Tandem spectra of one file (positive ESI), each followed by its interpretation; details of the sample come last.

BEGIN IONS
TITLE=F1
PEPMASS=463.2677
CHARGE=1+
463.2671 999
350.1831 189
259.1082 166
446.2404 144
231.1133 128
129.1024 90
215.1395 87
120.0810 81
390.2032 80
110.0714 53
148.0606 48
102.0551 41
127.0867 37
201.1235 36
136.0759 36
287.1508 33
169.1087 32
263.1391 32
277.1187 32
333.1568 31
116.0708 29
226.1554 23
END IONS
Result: Tentative composition C22H35N6O5+. A better scan would help confirm this. Observed at 2.2 min.
Fragment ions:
  m/z 102.0551 C4H8NO2+
  m/z 110.0714 C5H8N3+
  m/z 116.0708 C5H10NO2+
  m/z 120.0810 C8H10N+
  m/z 127.0867 C6H11N2O+
  m/z 136.0759 C8H10NO+
  m/z 148.0606 C5H10NO4+
  m/z 169.1087 C7H13N4O+
  m/z 201.1235 C9H17N2O3+
  m/z 215.1395 C10H19N2O3+
  m/z 226.1554 C11H20N3O2+
  m/z 231.1133 C13H15N2O2+
  m/z 259.1082 C14H15N2O3+
  m/z 263.1391 C14H19N2O3+
  m/z 277.1187 C14H17N2O4+ (loss of C8H18N4O)
  m/z 287.1508 C15H19N4O2+ (loss of C7H16N2O3)
  m/z 333.1568 C16H21N4O4+ (loss of C6H14N2O)
  m/z 350.1831 C16H24N5O4+ (loss of C6H11NO)
  m/z 390.2032 C20H28N3O5+ (loss of C2H7N3)
  m/z 446.2404 C22H32N5O5+ (loss of NH3)
  m/z 463.2671 precursor

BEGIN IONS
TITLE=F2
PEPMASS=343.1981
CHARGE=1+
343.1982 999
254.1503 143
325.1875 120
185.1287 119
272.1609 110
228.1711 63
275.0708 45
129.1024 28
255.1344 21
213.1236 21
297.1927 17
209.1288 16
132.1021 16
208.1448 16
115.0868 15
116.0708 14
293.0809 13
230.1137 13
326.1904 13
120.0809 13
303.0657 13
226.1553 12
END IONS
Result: Tentative composition C15H27N4O5+. Observed at 2.2 min.
Fragment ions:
  m/z 115.0868 C5H11N2O+
  m/z 116.0708 C5H10NO2+
  m/z 120.0809 C8H10N+
  m/z 132.1021 C6H14NO2+
  m/z 185.1287 C9H17N2O2+ (loss of C6H10N2O3)
  m/z 208.1448 C11H18N3O+ (loss of C4H9NO4)
  m/z 209.1288 C11H17N2O2+ (loss of C4H10N2O3)
  m/z 213.1236 C10H17N2O3+ (loss of C5H10N2O2)
  m/z 226.1553 C11H20N3O2+ (loss of C4H7NO3)
  m/z 228.1711 C11H22N3O2+ (loss of C4H5NO3)
  m/z 230.1137 C9H16N3O4+ (loss of C6H11NO)
  m/z 254.1503 C12H20N3O3+ (loss of C3H7NO2)
  m/z 255.1344 C12H19N2O4+ (loss of C3H8N2O)
  m/z 272.1609 C12H22N3O4+ (loss of C3H5NO)
  m/z 297.1927 C14H25N4O3+ (loss of CH2O2)
  m/z 325.1875 C15H25N4O4+ (loss of H2O)
  m/z 343.1982 precursor

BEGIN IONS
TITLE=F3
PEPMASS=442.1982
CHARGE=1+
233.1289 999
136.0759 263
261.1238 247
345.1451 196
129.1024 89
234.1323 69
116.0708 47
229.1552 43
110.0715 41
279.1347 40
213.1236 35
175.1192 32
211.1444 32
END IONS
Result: [M+H]+ of C23H27N3O6; a weak lead is Pro-Tyr-Tyr, O=C(O)C(Cc1ccc(O)cc1)NC(=O)C(Cc1ccc(O)cc1)NC(=O)C1CCCN1 or something close to it. Class: Polypeptides. Observed at 2.1 min.
Fragment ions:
  m/z 110.0715 C5H8N3+
  m/z 116.0708 C5H10NO2+
  m/z 136.0759 C8H10NO+
  m/z 229.1552 C11H21N2O3+
  m/z 233.1289 C13H17N2O2+
  m/z 261.1238 C14H17N2O3+ (loss of C9H11NO3)
  m/z 345.1451 C18H21N2O5+ (loss of C5H7NO)
Structure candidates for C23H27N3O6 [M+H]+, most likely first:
  Pro-Tyr-Tyr, O=C(O)C(Cc1ccc(O)cc1)NC(=O)C(Cc1ccc(O)cc1)NC(=O)C1CCCN1 0.38
  something else 0.62

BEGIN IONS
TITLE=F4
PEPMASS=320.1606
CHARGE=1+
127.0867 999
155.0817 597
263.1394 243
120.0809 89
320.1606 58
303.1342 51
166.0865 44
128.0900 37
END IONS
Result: Likely Gly-Pro-Phe, NCC(=O)N1CCCC1C(=O)NC(Cc1ccccc1)C(=O)O or a close isomer (C16H21N3O4, [M+H]+). Class: Polypeptides. Observed at 2.0 min.
Fragment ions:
  m/z 120.0809 C8H10N+
  m/z 127.0867 C6H11N2O+ (loss of C10H11NO3)
  m/z 155.0817 C7H11N2O2+ (loss of C9H11NO2)
  m/z 166.0865 C9H12NO2+ (loss of C7H10N2O2)
  m/z 263.1394 C14H19N2O3+ (loss of C2H3NO)
  m/z 303.1342 C16H19N2O4+ (loss of NH3)
  m/z 320.1606 precursor
Structure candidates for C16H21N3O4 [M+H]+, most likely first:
  Gly-Pro-Phe, NCC(=O)N1CCCC1C(=O)NC(Cc1ccccc1)C(=O)O 0.74
  something else 0.26

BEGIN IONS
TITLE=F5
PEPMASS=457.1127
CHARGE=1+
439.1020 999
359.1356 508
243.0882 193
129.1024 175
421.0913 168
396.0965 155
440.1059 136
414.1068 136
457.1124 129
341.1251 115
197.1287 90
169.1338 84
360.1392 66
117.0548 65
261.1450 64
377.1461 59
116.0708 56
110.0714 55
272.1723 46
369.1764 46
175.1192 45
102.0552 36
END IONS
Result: [M+H]+ of C17H21N4O9P; a weak lead is flavin mononucleotide, Cc1cc2nc3c(O)nc(=O)nc-3n(CC(O)C(O)C(O)COP(=O)(O)O)c2cc1C or something close to it. Class: Pteridines and derivatives. Observed at 2.1 min.
Fragment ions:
  m/z 110.0714 C5H8N3+
  m/z 116.0708 C5H10NO2+
  m/z 117.0548 C5H9O3+
  m/z 169.1338 C9H17N2O+
  m/z 175.1192 C6H15N4O2+
  m/z 197.1287 C10H17N2O2+
  m/z 243.0882 C12H11N4O2+
  m/z 341.1251 C15H22N2O5P+ (loss of C2N2O4)
  m/z 359.1356 C17H19N4O5+ (loss of H3PO4)
  m/z 377.1461 C17H21N4O6+ (loss of HPO3)
  m/z 396.0965 C16H19N3O7P+ (loss of CH3NO2)
  m/z 414.1068 C16H21N3O8P+ (loss of HNCO)
  m/z 421.0913 C17H18N4O7P+ (loss of 2 H2O)
  m/z 439.1020 C17H20N4O8P+ (loss of H2O)
  m/z 457.1124 precursor
Structure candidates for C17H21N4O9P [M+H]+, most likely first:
  flavin mononucleotide, Cc1cc2nc3c(O)nc(=O)nc-3n(CC(O)C(O)C(O)COP(=O)(O)O)c2cc1C 0.38
  Cc1cc2nc3c(=O)[nH]c(=O)nc-3n(CC(O)C(OP(=O)(O)O)C(O)CO)c2cc1C 0.05
  Cc1ccc2c(nc3c(=O)[nH]c(=O)nc-3n2CC(O)C(O)C(O)COP(=O)(O)O)c1C 0.05
  something else 0.52

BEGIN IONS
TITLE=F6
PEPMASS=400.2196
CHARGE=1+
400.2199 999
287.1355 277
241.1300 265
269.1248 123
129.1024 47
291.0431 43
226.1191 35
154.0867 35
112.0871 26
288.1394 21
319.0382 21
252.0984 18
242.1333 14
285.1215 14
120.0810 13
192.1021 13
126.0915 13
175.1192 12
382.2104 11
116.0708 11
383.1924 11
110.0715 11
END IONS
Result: Tentative composition C17H30N5O6+. Another ion of the same compound would help confirm this. Observed at 2.2 min.
Fragment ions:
  m/z 112.0871 C5H10N3+
  m/z 120.0810 C8H10N+
  m/z 126.0915 C7H12NO+
  m/z 154.0867 C8H12NO2+
  m/z 175.1192 C6H15N4O2+
  m/z 192.1021 C11H14NO2+
  m/z 226.1191 C10H16N3O3+ (loss of C7H14N2O3)
  m/z 241.1300 C10H17N4O3+ (loss of C7H13NO3)
  m/z 252.0984 C11H14N3O4+ (loss of C6H16N2O2)
  m/z 269.1248 C11H17N4O4+ (loss of C6H13NO2)
  m/z 287.1355 C11H19N4O5+ (loss of C6H11NO)
  m/z 382.2104 C17H28N5O5+ (loss of H2O)
  m/z 400.2199 precursor

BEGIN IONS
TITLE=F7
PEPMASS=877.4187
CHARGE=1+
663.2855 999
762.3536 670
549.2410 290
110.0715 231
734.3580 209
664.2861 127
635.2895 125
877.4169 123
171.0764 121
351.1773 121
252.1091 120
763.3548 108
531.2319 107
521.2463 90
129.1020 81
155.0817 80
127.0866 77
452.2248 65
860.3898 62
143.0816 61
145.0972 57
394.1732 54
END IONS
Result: Tentative composition C37H57N12O13+. Observed at 2.1 min.
Fragment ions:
  m/z 110.0715 C5H8N3+
  m/z 127.0866 C6H11N2O+
  m/z 143.0816 C6H11N2O2+
  m/z 145.0972 C6H13N2O2+
  m/z 155.0817 C7H11N2O2+
  m/z 171.0764 C7H11N2O3+
  m/z 252.1091 C10H14N5O3+
  m/z 734.3580 C31H48N11O10+ (loss of C6H9NO3)
  m/z 860.3898 C37H54N11O13+ (loss of NH3)
  m/z 877.4169 precursor

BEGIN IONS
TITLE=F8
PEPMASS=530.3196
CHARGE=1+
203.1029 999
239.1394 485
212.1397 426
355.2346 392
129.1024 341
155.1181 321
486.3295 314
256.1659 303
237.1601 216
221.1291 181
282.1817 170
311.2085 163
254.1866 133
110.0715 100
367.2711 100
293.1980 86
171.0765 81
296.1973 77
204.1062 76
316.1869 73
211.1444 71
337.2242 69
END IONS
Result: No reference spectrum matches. Tentative formulas, best first: C27H45N3NaO6+ (score 0.12, explains 97%). Neutral losses: CO2 to 486.3295. By mass alone: 171.0765 C7H11N2O3+, 155.1181 C8H15N2O+, 110.0715 C5H8N3+. Observed at 2.2 min.

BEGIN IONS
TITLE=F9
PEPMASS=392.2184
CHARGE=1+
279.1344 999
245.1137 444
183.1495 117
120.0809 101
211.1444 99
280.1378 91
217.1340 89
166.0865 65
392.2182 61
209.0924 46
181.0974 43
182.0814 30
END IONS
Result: [M+H]+ of C20H29N3O5; a weak lead is Ile-Pro-Tyr, CCC(C)C(N)C(=O)N1CCCC1C(=O)NC(Cc1ccc(O)cc1)C(=O)O or something close to it. Class: Carboxylic acids and derivatives. Observed at 2.1 min.
Fragment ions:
  m/z 120.0809 C8H10N+
  m/z 166.0865 C9H12NO2+
  m/z 181.0974 C9H13N2O2+
  m/z 183.1495 C10H19N2O+
  m/z 209.0924 C10H13N2O3+ (loss of C10H17NO2)
  m/z 211.1444 C11H19N2O2+ (loss of C9H11NO3)
  m/z 217.1340 C13H17N2O+ (loss of C7H13NO4)
  m/z 245.1137 C10H17N2O5+ (loss of C10H13N)
  m/z 279.1344 C14H19N2O4+ (loss of C6H11NO)
  m/z 392.2182 precursor
Structure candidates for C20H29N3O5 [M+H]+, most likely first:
  Ile-Pro-Tyr, CCC(C)C(N)C(=O)N1CCCC1C(=O)NC(Cc1ccc(O)cc1)C(=O)O 0.16
  Leu-Pro-Tyr, CC(C)CC(N)C(=O)N1CCCC1C(=O)NC(Cc1ccc(O)cc1)C(=O)O 0.11
  something else 0.73

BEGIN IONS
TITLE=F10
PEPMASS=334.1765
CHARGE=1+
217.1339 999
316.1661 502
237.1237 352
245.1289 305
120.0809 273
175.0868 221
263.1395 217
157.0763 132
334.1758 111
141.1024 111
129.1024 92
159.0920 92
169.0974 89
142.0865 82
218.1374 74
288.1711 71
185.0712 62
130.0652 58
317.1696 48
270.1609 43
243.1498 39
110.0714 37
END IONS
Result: [M+H]+ of C17H23N3O4; a weak lead is Pro-Phe-Ala, CC(NC(=O)C(Cc1ccccc1)NC(=O)C1CCCN1)C(=O)O or something close to it. Class: Polypeptides. Observed at 2.0 min.
Fragment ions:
  m/z 120.0809 C8H10N+
  m/z 130.0652 C9H8N+
  m/z 141.1024 C7H13N2O+ (loss of C10H11NO3)
  m/z 142.0865 C7H12NO2+ (loss of C10H12N2O2)
  m/z 157.0763 C10H9N2+ (loss of C7H15NO4)
  m/z 159.0920 C10H11N2+ (loss of C7H13NO4)
  m/z 169.0974 C8H13N2O2+ (loss of C9H11NO2)
  m/z 175.0868 C10H11N2O+ (loss of C7H13NO3)
  m/z 185.0712 C11H9N2O+ (loss of C6H15NO3)
  m/z 217.1339 C13H17N2O+ (loss of C4H7NO3)
  m/z 237.1237 C12H17N2O3+ (loss of C5H7NO)
  m/z 245.1289 C14H17N2O2+ (loss of C3H7NO2)
  m/z 263.1395 C14H19N2O3+ (loss of C3H5NO)
  m/z 270.1609 C16H20N3O+ (loss of CH2O2 + H2O)
  m/z 288.1711 C16H22N3O2+ (loss of CH2O2)
  m/z 316.1661 C17H22N3O3+ (loss of H2O)
  m/z 334.1758 precursor
Structure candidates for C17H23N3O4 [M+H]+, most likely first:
  Pro-Phe-Ala, CC(NC(=O)C(Cc1ccccc1)NC(=O)C1CCCN1)C(=O)O 0.36
  something else 0.64

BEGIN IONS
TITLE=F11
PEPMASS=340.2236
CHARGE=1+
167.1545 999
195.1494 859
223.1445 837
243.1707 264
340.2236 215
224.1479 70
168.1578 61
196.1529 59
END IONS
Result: Tentative composition C17H30N3O4+. Observed at 2.2 min.
Fragment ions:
  m/z 167.1545 C10H19N2+ (loss of C7H11NO4)
  m/z 195.1494 C11H19N2O+ (loss of C6H11NO3)
  m/z 223.1445 C12H19N2O2+ (loss of C5H11NO2)
  m/z 243.1707 C12H23N2O3+ (loss of C5H7NO)
  m/z 340.2236 precursor

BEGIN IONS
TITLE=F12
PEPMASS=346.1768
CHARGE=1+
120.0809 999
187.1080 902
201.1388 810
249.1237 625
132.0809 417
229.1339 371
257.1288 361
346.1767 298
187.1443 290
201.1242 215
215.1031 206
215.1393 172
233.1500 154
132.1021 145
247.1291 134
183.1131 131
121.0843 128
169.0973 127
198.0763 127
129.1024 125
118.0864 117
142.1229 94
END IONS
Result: Tentative composition C18H24N3O4+. Another ion of the same compound would help confirm this. Observed at 2.1 min.
Fragment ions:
  m/z 118.0864 C5H12NO2+
  m/z 120.0809 C8H10N+
  m/z 132.0809 C9H10N+
  m/z 132.1021 C6H14NO2+
  m/z 142.1229 C8H16NO+
  m/z 169.0973 C8H13N2O2+ (loss of C10H11NO2)
  m/z 183.1131 C9H15N2O2+ (loss of C9H9NO2)
  m/z 187.1080 C8H15N2O3+ (loss of C10H9NO)
  m/z 187.1443 C9H19N2O2+ (loss of C9H5NO2)
  m/z 198.0763 C9H12NO4+ (loss of C9H12N2)
  m/z 201.1242 C9H17N2O3+ (loss of C9H7NO)
  m/z 201.1388 C13H17N2+ (loss of C5H7NO4)
  m/z 215.1031 C9H15N2O4+ (loss of C9H9N)
  m/z 215.1393 C10H19N2O3+ (loss of C8H5NO)
  m/z 229.1339 C14H17N2O+ (loss of C4H7NO3)
  m/z 249.1237 C13H17N2O3+ (loss of C5H7NO)
  m/z 257.1288 C15H17N2O2+ (loss of C3H7NO2)
  m/z 346.1767 precursor

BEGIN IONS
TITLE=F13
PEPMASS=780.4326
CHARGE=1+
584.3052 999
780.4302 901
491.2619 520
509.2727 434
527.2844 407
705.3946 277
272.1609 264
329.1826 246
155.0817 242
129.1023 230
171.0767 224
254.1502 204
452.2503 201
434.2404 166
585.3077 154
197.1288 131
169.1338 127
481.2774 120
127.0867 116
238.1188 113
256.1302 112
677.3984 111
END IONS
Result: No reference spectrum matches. No confident formula. By mass alone: 171.0767 C7H11N2O3+, 169.1338 C9H17N2O+, 155.0817 C7H11N2O2+, 127.0867 C6H11N2O+. Observed at 2.2 min.

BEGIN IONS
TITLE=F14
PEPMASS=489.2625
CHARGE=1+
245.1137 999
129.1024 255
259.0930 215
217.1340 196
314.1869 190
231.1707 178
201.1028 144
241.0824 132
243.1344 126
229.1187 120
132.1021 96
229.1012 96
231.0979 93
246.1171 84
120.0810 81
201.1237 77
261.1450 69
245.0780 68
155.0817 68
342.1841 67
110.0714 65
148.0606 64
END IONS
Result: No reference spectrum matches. Tentative formulas, best first: C23H41N2O7S+ (score 0.48, explains 96%). By mass alone: 155.0817 C7H11N2O2+, 148.0606 C5H10NO4+, 132.1021 C6H14NO2+, 120.0810 C8H10N+, 110.0714 C5H8N3+. Observed at 2.2 min.

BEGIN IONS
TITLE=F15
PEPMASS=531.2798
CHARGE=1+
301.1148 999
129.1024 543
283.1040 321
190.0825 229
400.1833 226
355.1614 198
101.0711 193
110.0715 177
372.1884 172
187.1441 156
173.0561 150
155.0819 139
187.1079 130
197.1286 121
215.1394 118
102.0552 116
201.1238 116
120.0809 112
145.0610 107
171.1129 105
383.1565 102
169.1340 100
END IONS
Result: Ion C22H39N6O9+, likely [M+H]+ of C22H38N6O9; structure open. A better scan would help confirm this. Observed at 2.1 min.
Fragment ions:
  m/z 101.0711 C4H9N2O+
  m/z 102.0552 C4H8NO2+
  m/z 110.0715 C5H8N3+
  m/z 120.0809 C8H10N+
  m/z 145.0610 C5H9N2O3+
  m/z 155.0819 C7H11N2O2+
  m/z 169.1340 C9H17N2O+
  m/z 171.1129 C8H15N2O2+
  m/z 173.0561 C6H9N2O4+
  m/z 187.1079 C8H15N2O3+
  m/z 187.1441 C9H19N2O2+
  m/z 190.0825 C6H12N3O4+
  m/z 197.1286 C10H17N2O2+
  m/z 201.1238 C9H17N2O3+
  m/z 215.1394 C10H19N2O3+
  m/z 283.1040 C11H15N4O5+
  m/z 301.1148 C11H17N4O6+
  m/z 355.1614 C15H23N4O6+ (loss of C7H16N2O3)
  m/z 372.1884 C15H26N5O6+ (loss of C7H13NO3)
  m/z 383.1565 C16H23N4O7+ (loss of C6H16N2O2)
  m/z 400.1833 C16H26N5O7+ (loss of C6H13NO2)

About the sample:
Sample origin: Paraburkholderia sp. GV073
Acquired on: Q Exactive
Method: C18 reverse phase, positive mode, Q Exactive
Material: culture supernatant
Extract: methanol-water (1:1)
Medium: R2A
Strain: Paraburkholderia sp. GV073
Data set: Populus trees 153 microbial isolates
Keywords: Populus tree, Plant-microbiome
